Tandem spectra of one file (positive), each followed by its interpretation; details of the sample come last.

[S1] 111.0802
111.0804   1.000 (precursor)
93.0699   0.217 (C7H9+ (loss of H2O))
55.0547   0.118 (C4H7+ (loss of C3H4O))
69.0450   0.098
108.9063   0.093
83.0855   0.090 (C6H11+ (loss of CO))
108.8994   0.084
Result: Ion C7H11O+, likely [M+H]+ of C7H10O; structure open. RT = 598 s

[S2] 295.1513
295.1514   1.000 (precursor)
237.1095   0.944 (C11H18NaO4+ (loss of C3H6O))
179.0680   0.516 (C8H12NaO3+)
195.0988   0.438 (C9H16NaO3+)
123.0417   0.394 (C5H8NaO2+)
90.9766   0.226
137.0573   0.103 (C6H10NaO2+)
235.1294   0.092 (C12H20NaO3+ (loss of C2H4O2))
81.0982   0.074
181.0825   0.072 (C8H14NaO3+)
234.0213   0.063
169.1111   0.059
62.8960   0.056
Result: Ion C14H24NaO5+, likely [M+Na]+ of C14H24O5; structure open. RT = 623 s.
Possible structures for C14H24O5 [M+Na]+ (probability): CC(CC1COC(C)(C)O1)C1OC(C)(C)OC1C=O 10%; CC=CC1OC(C)(C)OC1C(O)C1COC(C)(C)O1 5%; not listed 85%

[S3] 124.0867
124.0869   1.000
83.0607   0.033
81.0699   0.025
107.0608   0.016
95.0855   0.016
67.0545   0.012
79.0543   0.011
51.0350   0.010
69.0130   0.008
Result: Composition C6H10N3+; not identified further. RT = 635 s

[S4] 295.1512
237.1101   1.000 (C11H18NaO4+ (loss of C3H6O))
295.1513   0.915 (precursor)
123.0418   0.432 (C5H8NaO2+)
195.0994   0.414 (C9H16NaO3+)
179.0683   0.350 (C8H12NaO3+)
90.9764   0.131
207.1002   0.097
181.0833   0.093 (C8H14NaO3+)
238.1130   0.088
147.8800   0.071
95.0957   0.068
140.8951   0.067
266.9799   0.066
58.0364   0.065
Result: Ion C14H24NaO5+, likely [M+Na]+ of C14H24O5; structure open. RT = 653 s.
Possible structures for C14H24O5 [M+Na]+ (probability): CC(CC1COC(C)(C)O1)C1OC(C)(C)OC1C=O 10%; CC=CC1OC(C)(C)OC1C(O)C1COC(C)(C)O1 5%; not listed 85%

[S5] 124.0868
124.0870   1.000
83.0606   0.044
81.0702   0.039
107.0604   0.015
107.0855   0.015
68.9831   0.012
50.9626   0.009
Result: Composition C6H10N3+; not identified further. RT = 665 s

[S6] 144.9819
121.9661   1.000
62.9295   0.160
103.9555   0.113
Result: Reads as inorganic or metal-containing ion. RT = 670 s

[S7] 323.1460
323.1461   1.000 (precursor)
265.1043   0.194 (C12H18NaO5+ (loss of C3H6O))
235.1313   0.110 (C12H20NaO3+ (loss of C3H4O3))
209.0785   0.102 (C9H14NaO4+)
163.2059   0.076
252.1936   0.074
79.0901   0.069
Result: Tentative composition C15H24NaO6+. RT = 689 s

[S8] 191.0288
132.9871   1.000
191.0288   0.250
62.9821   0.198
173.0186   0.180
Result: Reads as inorganic or metal-containing ion. RT = 702 s

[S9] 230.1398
230.1399   1.000 (precursor)
189.1132   0.111 (C10H13N4+ (loss of C2H3N))
124.0867   0.094 (C6H10N3+)
148.0863   0.092 (C8H10N3+ (loss of C4H6N2))
121.1314   0.048
154.9144   0.041
131.0175   0.040
58.0653   0.038 (C3H8N+)
88.0251   0.037
67.0651   0.036
87.0803   0.035
92.9350   0.035
60.9033   0.033
Result: Composition C12H16N5+; not identified further. This scan alone may not settle the call. RT = 706 s

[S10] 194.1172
194.1171   1.000 (precursor)
135.0438   0.561 (C8H7O2+ (loss of C3H9N))
58.0656   0.145 (C3H8N+)
135.0916   0.061
176.0819   0.052
124.0865   0.051
149.1078   0.040
Result: [M]+ of C11H16NO2; best candidate, uncertain: (4-carboxyphenyl)methyl-trimethylazanium, C[N+](C)(C)Cc1ccc(C(=O)O)cc1. RT = 706 s.
Possible structures for C11H16NO2 [M]+ (probability): (4-carboxyphenyl)methyl-trimethylazanium, C[N+](C)(C)Cc1ccc(C(=O)O)cc1 56%; (3-carboxyphenyl)methyl-trimethylazanium, C[N+](C)(C)Cc1cccc(C(=O)O)c1 6%; not listed 38%

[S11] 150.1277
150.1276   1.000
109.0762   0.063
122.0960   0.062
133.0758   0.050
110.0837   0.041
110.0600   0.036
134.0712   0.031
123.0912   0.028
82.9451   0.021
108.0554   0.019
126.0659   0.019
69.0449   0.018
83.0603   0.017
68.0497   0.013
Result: Composition C10H16N+; not identified further. RT = 707 s

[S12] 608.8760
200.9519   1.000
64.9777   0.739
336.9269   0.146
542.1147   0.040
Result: Reads as inorganic or metal-containing ion. RT = 708 s

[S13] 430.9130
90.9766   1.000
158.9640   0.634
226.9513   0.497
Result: Probably not a sample metabolite as such: salt cluster ion, C6H6O12Na7+. RT = 709 s

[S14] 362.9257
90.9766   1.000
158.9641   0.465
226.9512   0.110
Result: Probably not a sample metabolite as such: salt cluster ion, C5H5O10Na6+. RT = 710 s

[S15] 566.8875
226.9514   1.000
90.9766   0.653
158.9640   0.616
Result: Reads as inorganic or metal-containing ion. RT = 711 s

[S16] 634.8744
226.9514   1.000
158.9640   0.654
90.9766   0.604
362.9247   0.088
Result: Reads as inorganic or metal-containing ion. RT = 711 s

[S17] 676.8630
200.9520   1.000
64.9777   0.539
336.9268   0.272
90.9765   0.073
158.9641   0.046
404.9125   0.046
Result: Reads as inorganic or metal-containing ion. RT = 711 s

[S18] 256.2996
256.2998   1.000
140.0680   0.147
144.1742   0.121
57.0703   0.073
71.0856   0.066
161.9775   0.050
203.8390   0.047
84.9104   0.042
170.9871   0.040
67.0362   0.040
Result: Tentative composition C17H38N+. This scan alone may not settle the call. RT = 713 s

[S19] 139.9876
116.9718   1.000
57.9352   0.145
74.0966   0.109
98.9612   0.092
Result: Reads as inorganic or metal-containing ion. This scan alone may not settle the call. RT = 713 s

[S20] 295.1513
295.1521   1.000 (precursor)
237.1097   0.945 (C11H18NaO4+ (loss of C3H6O))
90.9765   0.673
123.0417   0.396 (C5H8NaO2+)
179.0680   0.365 (C8H12NaO3+)
195.0990   0.293 (C9H16NaO3+)
158.9637   0.242
181.0833   0.130 (C8H14NaO3+)
254.1391   0.105
218.8683   0.080
80.9478   0.071
235.1300   0.066 (C12H20NaO3+ (loss of C2H4O2))
137.0571   0.062 (C6H10NaO2+)
207.0998   0.060 (C10H16NaO3+ (loss of C4H8O2))
Result: Tentative composition C14H24NaO5+. RT = 714 s

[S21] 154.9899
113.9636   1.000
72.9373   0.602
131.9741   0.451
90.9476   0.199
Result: Reads as inorganic or metal-containing ion. RT = 714 s

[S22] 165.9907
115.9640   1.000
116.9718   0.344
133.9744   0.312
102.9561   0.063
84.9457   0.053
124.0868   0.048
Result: Reads as inorganic or metal-containing ion. RT = 715 s

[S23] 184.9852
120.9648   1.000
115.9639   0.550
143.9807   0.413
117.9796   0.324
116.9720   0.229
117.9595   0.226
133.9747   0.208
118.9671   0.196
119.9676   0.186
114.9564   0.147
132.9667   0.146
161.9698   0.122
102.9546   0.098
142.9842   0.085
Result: Reads as inorganic or metal-containing ion. RT = 715 s

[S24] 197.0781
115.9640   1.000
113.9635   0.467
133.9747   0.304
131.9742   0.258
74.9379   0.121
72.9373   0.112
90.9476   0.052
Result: Reads as inorganic or metal-containing ion. RT = 716 s

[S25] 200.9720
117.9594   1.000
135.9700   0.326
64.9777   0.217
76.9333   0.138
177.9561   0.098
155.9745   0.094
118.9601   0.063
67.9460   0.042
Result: Reads as inorganic or metal-containing ion. RT = 716 s

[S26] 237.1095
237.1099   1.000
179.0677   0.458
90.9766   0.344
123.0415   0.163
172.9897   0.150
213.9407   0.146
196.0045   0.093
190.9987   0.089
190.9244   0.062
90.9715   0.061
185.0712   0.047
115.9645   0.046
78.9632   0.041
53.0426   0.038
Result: Ion C11H18NaO4+, likely [M+Na]+ of C11H18O4; structure open. RT = 717 s

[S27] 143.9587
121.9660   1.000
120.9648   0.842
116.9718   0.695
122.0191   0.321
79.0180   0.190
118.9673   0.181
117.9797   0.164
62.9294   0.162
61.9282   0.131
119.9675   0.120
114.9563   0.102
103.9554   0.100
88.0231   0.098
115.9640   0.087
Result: Reads as inorganic or metal-containing ion. RT = 717 s

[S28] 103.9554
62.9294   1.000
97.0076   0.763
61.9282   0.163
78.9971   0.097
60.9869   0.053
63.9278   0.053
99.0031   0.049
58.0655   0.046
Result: Reads as inorganic or metal-containing ion. RT = 717 s

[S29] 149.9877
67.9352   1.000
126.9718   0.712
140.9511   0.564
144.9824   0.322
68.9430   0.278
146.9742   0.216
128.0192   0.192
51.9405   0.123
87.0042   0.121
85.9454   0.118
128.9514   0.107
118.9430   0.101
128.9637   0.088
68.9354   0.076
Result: Reads as inorganic or metal-containing ion. RT = 717 s

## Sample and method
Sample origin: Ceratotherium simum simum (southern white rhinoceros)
Mass spectrometer: Q Exactive
Study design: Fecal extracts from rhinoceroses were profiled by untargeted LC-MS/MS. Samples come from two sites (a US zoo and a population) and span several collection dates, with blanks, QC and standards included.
Sex: female
Setting: zoo
Extract: methanol-water (1:1)
Method: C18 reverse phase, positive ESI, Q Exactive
Latitude and longitude as deposited: 32.88 N, 117.23 W
Health: healthy
Material: feces
Project: SD Zoo - Rhino fecal samples 2019
Accession: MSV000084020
